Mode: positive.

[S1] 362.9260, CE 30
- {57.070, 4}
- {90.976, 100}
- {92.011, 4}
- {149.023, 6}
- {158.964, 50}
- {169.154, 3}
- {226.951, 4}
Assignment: Reads as salt cluster ion (C5H5O10Na6+). (p = 0.94). Observed at 2.4 min.

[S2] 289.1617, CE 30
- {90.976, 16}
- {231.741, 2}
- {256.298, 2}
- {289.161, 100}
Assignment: The ion is C12H26NaO6+. This ion alone may not settle the call. Observed at 2.5 min.

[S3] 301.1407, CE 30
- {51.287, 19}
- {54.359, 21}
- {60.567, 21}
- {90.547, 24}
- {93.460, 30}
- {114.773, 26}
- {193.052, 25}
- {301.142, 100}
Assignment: The ion is C16H22NaO4+. This ion alone may not settle the call. Much of the strong signal is not assigned to this ion. Observed at 4.0 min.

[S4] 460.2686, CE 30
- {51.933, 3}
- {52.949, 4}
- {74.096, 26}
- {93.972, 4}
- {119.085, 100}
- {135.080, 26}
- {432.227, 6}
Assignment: Tentative formulas, best first: C26H38NO6+ (71% of fragment height). Assuming C26H38NO6+: peaks explained: 135.080 C9H11O+, 119.085 C9H11+, 74.096 C4H12N+. Observed at 3.0 min.

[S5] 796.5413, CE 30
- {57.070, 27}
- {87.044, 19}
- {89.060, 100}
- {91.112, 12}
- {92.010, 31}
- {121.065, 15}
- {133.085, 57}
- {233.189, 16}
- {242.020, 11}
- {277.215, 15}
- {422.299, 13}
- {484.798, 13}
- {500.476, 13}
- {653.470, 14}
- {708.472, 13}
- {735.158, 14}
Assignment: Ion C40H78NO14+, likely [M+NH4]+ of C40H74O14; structure open. (p = 0.85). Observed at 3.2 min.
Peak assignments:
- m/z 277.215 C18H29O2+
- m/z 233.189 C16H25O+
- m/z 133.085 C6H13O3+
- m/z 121.065 C8H9O+
- m/z 89.060 C4H9O2+
- m/z 87.044 C4H7O2+
- m/z 57.070 C4H9+
Candidates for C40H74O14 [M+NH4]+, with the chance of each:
- Triton X-100.13, CC(C)(C)CC(C)(C)c1ccc(OCCOCCOCCOCCOCCOCCOCCOCCOCCOCCOCCOCCOCCO)cc1, p=49%
- CCCCCCCCc1ccc(OCCOCCOCCOCCOCCOCCOCCOCCOCCOCCOCCOCCOCCO)cc1, p=20%
- other, p=31%

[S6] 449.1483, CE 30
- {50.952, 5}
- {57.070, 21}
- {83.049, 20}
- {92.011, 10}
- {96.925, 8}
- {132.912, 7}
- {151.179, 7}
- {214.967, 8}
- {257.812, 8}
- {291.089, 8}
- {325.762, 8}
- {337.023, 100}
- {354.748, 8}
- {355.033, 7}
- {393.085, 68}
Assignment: Neutral losses: C4H8 to 393.085. Low-mass fragments fit 83.049 C5H7O+, 57.070 C4H9+. Tentative formulas, best first: C20H25N4O6S+ (58% of fragment height). Observed at 3.1 min.

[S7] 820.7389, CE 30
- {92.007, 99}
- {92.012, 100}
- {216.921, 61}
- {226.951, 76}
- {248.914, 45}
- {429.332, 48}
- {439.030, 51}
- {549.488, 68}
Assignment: Ion formula probably C51H98NO6+. Much of the strong signal is not assigned to this ion. Observed at 2.5 min.

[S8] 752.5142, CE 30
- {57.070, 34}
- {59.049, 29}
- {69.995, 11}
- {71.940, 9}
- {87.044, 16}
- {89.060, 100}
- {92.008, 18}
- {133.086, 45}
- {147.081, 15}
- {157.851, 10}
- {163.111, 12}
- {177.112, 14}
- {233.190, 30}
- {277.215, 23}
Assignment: Likely CC(C)(C)CC(C)(C)c1ccc(OCCOCCOCCOCCOCCOCCOCCOCCOCCOCCOCCOCCO)cc1 (C38H70O13, [M+NH4]+). Likely class: Benzene and substituted derivatives. (p = 0.72). Observed at 3.2 min.
Peak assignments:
- m/z 277.215 C18H29O2+
- m/z 233.190 C16H25O+
- m/z 177.112 C8H17O4+
- m/z 163.111 C11H15O+
- m/z 133.086 C6H13O3+
- m/z 89.060 C4H9O2+
- m/z 87.044 C4H7O2+
- m/z 59.049 C3H7O+
- m/z 57.070 C4H9+
Candidates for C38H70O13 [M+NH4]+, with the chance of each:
- CC(C)(C)CC(C)(C)c1ccc(OCCOCCOCCOCCOCCOCCOCCOCCOCCOCCOCCOCCO)cc1, p=72%
- CCCCCCCCc1ccc(OCCOCCOCCOCCOCCOCCOCCOCCOCCOCCOCCOCCO)cc1, p=4%
- other, p=24%

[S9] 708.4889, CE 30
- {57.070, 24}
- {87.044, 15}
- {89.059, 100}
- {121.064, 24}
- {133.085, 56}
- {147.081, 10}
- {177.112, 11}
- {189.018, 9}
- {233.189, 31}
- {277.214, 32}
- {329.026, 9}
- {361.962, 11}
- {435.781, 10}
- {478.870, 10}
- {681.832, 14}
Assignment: Likely Octoxynol-11, CC(C)(C)CC(C)(C)c1ccc(OCCOCCOCCOCCOCCOCCOCCOCCOCCOCCOCCO)cc1 (C36H66O12, [M+NH4]+). Likely class: Benzene and substituted derivatives. (p = 0.73). Observed at 3.3 min.
Peak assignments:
- m/z 233.189 C16H25O+
- m/z 177.112 C8H17O4+
- m/z 147.081 C10H11O+
- m/z 133.085 C6H13O3+
- m/z 121.064 C8H9O+
- m/z 89.059 C4H9O2+
- m/z 87.044 C4H7O2+
- m/z 57.070 C4H9+
Candidates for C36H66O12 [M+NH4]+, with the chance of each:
- Octoxynol-11, CC(C)(C)CC(C)(C)c1ccc(OCCOCCOCCOCCOCCOCCOCCOCCOCCOCCOCCO)cc1, p=73%
- CCCCCCCCc1ccc(OCCOCCOCCOCCOCCOCCOCCOCCOCCOCCOCCO)cc1, p=3%
- other, p=24%

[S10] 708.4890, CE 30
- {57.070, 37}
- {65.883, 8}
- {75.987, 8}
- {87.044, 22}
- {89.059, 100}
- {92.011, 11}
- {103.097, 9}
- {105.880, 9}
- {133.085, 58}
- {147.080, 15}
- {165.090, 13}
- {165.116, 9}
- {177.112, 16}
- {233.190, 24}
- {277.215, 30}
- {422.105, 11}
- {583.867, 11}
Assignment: Likely Octoxynol-11, CC(C)(C)CC(C)(C)c1ccc(OCCOCCOCCOCCOCCOCCOCCOCCOCCOCCOCCO)cc1 (C36H66O12, [M+NH4]+). Likely class: Benzene and substituted derivatives. (p = 0.73). Observed at 3.9 min.
Peak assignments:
- m/z 277.215 C18H29O2+
- m/z 233.190 C16H25O+
- m/z 177.112 C8H17O4+
- m/z 165.090 C10H13O2+
- m/z 147.080 C10H11O+
- m/z 133.085 C6H13O3+
- m/z 89.059 C4H9O2+
- m/z 87.044 C4H7O2+
- m/z 57.070 C4H9+
Candidates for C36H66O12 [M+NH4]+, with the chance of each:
- Octoxynol-11, CC(C)(C)CC(C)(C)c1ccc(OCCOCCOCCOCCOCCOCCOCCOCCOCCOCCOCCO)cc1, p=73%
- CCCCCCCCc1ccc(OCCOCCOCCOCCOCCOCCOCCOCCOCCOCCOCCO)cc1, p=3%
- other, p=24%

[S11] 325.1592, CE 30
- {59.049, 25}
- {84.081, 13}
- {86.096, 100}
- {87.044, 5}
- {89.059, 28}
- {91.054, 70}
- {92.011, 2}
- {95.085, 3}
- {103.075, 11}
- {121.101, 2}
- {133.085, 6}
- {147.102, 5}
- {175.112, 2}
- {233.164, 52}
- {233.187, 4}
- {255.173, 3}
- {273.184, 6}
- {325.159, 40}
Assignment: Low-mass fragments fit 133.085 C6H13O3+, 103.075 C5H11O2+, 91.054 C7H7+, 89.059 C4H9O2+, 86.096 C5H12N+, 84.081 C5H10N+, 59.049 C3H7O+. Commonly read as 91.054 (benzyl or tropylium), 89.059 (polyethylene glycol unit), 86.096 (leucine or isoleucine immonium), though other structures fit. The spectrum may be mixed. Observed at 2.5 min.

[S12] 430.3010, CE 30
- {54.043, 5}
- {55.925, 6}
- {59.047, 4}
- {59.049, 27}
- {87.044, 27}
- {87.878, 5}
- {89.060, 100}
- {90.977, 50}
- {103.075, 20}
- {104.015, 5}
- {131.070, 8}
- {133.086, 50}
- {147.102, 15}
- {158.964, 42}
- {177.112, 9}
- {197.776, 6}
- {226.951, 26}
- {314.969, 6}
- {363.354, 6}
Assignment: Ion C19H44NO9+, likely [M+NH4]+ of C19H40O9; structure open. Likely class: Organooxygen compounds. (p = 0.89). Observed at 2.6 min.
Peak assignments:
- m/z 177.112 C8H17O4+
- m/z 147.102 C7H15O3+
- m/z 133.086 C6H13O3+
- m/z 131.070 C6H11O3+
- m/z 103.075 C5H11O2+
- m/z 89.060 C4H9O2+
- m/z 87.044 C4H7O2+
- m/z 59.049 C3H7O+

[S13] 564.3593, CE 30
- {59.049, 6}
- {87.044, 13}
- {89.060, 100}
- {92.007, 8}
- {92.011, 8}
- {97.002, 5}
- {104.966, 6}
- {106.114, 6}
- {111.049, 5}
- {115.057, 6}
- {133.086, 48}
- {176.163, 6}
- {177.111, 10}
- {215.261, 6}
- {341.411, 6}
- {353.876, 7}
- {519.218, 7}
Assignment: Low-mass fragments fit 133.086 C6H13O3+, 89.060 C4H9O2+, 87.044 C4H7O2+, 59.049 C3H7O+. Commonly read as 133.086 (polyethylene glycol unit), 89.060 (polyethylene glycol unit), though other structures fit. Observed at 2.4 min.

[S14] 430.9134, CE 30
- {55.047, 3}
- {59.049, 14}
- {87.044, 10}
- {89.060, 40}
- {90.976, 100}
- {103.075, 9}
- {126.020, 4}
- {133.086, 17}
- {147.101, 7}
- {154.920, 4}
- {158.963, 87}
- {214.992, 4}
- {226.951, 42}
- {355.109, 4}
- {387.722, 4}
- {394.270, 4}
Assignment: Reads as salt cluster ion (C6H6O12Na7+). (p = 0.84). Observed at 2.5 min.

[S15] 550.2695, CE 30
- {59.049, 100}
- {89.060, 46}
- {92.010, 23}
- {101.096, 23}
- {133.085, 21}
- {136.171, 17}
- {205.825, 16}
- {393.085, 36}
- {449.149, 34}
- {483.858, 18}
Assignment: Low-mass fragments fit 101.096 C6H13O+, 89.060 C4H9O2+, 59.049 C3H7O+. Commonly read as 89.060 (polyethylene glycol unit), though other structures fit. Observed at 3.1 min.

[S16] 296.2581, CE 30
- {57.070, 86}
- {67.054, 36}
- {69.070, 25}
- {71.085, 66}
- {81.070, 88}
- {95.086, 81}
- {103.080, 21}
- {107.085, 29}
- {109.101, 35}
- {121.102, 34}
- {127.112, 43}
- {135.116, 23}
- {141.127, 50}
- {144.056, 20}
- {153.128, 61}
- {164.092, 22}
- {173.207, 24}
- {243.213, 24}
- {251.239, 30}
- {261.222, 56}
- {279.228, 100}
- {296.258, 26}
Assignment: The ion is C18H34NO2+. (p = 1.00). Observed at 3.8 min.
Peak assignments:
- m/z 296.258 C18H34NO2+ precursor
- m/z 141.127 C9H17O+
- m/z 135.116 C10H15+
- m/z 127.112 C8H15O+
- m/z 121.102 C9H13+
- m/z 109.101 C8H13+
- m/z 107.085 C8H11+
- m/z 95.086 C7H11+
- m/z 81.070 C6H9+
- m/z 71.085 C5H11+
- m/z 69.070 C5H9+
- m/z 67.054 C5H7+
- m/z 57.070 C4H9+

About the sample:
Organism or sample type: Mus musculus
MS platform: Thermo Q Exactive Orbitrap
This injection: cobalamin: 500 nM; dose: 100 uM; material: differentiated adipocytes (cultured cells); strain: 3T3-L1; genotype: Bckdha knockout; treatment: iso-FA 16:0[D7] tracer; time: 96 h
Data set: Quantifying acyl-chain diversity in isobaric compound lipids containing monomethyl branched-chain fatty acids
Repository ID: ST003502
